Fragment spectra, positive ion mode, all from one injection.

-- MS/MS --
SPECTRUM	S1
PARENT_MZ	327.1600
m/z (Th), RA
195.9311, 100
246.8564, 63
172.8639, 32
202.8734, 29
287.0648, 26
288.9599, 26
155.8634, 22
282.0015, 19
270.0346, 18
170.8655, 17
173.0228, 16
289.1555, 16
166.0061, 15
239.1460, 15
Best ion formula, uncertain: C20H23O4+. Some main peaks are unassigned, so the spectrum may be mixed. Eluted at 2.9 min.

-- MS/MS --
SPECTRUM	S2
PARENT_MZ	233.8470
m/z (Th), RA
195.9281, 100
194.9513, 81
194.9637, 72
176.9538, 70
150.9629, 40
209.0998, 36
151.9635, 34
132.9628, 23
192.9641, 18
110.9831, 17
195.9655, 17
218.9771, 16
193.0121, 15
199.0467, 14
Likely inorganic or metal-containing ion. (p = 0.65). Eluted at 2.9 min.

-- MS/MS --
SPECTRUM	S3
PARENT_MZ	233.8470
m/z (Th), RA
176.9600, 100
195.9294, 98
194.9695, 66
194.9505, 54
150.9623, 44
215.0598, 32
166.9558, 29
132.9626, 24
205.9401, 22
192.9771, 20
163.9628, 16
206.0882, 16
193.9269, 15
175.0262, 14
Likely inorganic or metal-containing ion. (p = 0.65). Eluted at 2.9 min.

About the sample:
Study organism: Lecanicillium psalliotae
Instrument: Xevo TQ MS
Study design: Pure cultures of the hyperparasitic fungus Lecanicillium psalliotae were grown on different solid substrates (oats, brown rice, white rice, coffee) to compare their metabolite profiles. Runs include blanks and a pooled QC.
Strain: H35
Data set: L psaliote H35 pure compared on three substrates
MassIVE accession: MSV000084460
